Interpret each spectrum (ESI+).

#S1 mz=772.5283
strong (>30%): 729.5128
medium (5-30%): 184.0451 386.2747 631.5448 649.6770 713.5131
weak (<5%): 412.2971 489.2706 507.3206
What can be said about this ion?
Ion formula probably C43H76NNaO7P+. A better scan would help confirm this. Retention time: 20.5 min.

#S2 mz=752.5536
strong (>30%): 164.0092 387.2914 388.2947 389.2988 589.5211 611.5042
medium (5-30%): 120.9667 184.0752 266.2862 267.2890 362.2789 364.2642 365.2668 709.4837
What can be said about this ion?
Unassigned. Retention time: 20.5 min.

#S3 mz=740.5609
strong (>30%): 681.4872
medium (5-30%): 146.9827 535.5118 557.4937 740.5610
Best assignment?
A weak lead: PC O-32:1, C40H80NO7P, [M+Na]+. Retention time: 20.3 min.
Fragment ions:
  740.5610: precursor
  681.4872: C37H71NaO7P+ loss of C3H9N
  557.4937: C35H66NaO3+
  535.5118: C35H67O3+
  146.9827: C2H5NaO4P+

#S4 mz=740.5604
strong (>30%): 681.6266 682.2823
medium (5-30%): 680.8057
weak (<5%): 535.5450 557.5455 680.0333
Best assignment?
Ion formula probably C40H80NNaO7P+. A better scan would help confirm this. Some main peaks are unassigned, so the spectrum may be mixed. Retention time: 20.0 min.

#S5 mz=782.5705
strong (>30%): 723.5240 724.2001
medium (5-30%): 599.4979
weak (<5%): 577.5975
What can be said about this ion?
A weak lead: PC 34:1, C42H82NO8P, [M+Na]+. Retention time: 20.5 min.

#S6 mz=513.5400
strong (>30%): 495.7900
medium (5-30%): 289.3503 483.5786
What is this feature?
Reads as inorganic or metal-containing ion. Retention time: 19.8 min.

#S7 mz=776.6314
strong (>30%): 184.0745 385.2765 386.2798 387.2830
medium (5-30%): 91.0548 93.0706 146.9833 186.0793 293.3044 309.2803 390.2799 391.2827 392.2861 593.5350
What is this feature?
By mass alone: 93.0706 C7H9+, 91.0548 C7H7+. Retention time: 20.1 min.

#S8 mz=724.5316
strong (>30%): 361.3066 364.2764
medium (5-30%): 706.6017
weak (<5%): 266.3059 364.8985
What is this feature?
Ion formula C41H75NO7P+; adduct and structure open. Likely class: Glycerophospholipids. A better scan would help confirm this. Retention time: 20.4 min.

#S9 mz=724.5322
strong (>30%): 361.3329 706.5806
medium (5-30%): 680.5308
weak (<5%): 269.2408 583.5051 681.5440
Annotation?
Ion formula C41H75NO7P+; adduct and structure open. A better scan would help confirm this. Retention time: 20.3 min.
Fragment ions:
  361.3329: C21H45O4+

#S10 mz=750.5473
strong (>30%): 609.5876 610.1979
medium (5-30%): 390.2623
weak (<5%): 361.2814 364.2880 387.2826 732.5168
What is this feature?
Ion formula probably C43H77NO7P+. Retention time: 20.2 min.
Fragment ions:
  609.5876: C42H75NO+•
  364.2880: C22H38NO3+

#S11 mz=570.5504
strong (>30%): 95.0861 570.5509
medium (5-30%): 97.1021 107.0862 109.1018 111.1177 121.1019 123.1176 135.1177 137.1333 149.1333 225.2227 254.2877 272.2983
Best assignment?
By mass alone: 149.1333 C11H17+, 137.1333 C10H17+, 135.1177 C10H15+, 123.1176 C9H15+, 121.1019 C9H13+, 111.1177 C8H15+, 109.1018 C8H13+, 107.0862 C8H11+, 97.1021 C7H13+, 95.0861 C7H11+. Retention time: 20.0 min.

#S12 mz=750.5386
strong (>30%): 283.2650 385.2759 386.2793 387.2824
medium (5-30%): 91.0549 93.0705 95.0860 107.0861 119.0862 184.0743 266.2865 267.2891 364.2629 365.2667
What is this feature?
By mass alone: 119.0862 C9H11+, 107.0861 C8H11+, 95.0860 C7H11+, 93.0705 C7H9+, 91.0549 C7H7+. Retention time: 19.9 min.

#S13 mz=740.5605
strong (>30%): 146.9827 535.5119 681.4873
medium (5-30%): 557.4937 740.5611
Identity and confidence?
A weak lead: PC O-32:1, C40H80NO7P, [M+Na]+. Retention time: 20.1 min.
Fragment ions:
  740.5611: precursor
  681.4873: C37H71NaO7P+ loss of C3H9N
  557.4937: C35H66NaO3+
  535.5119: C35H67O3+
  146.9827: C2H5NaO4P+

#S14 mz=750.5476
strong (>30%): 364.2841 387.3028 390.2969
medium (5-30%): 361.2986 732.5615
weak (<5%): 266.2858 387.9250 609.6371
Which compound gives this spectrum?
Ion formula C43H77NO7P+; adduct and structure open. A better scan would help confirm this. Retention time: 20.6 min.

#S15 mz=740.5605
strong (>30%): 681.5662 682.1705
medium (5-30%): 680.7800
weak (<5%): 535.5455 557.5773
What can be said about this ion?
Ion formula probably C40H80NNaO7P+. A better scan would help confirm this. Retention time: 20.1 min.

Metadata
Organism or sample type: Homo sapiens
Mass spectrometer: LTQ Orbitrap Velos
Preparation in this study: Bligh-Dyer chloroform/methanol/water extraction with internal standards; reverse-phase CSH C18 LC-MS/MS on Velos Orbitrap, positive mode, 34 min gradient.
Material: cells
Time: 48 h
Strain: HEK293T
Treatment: viral protein NSP12 plasmid
Project: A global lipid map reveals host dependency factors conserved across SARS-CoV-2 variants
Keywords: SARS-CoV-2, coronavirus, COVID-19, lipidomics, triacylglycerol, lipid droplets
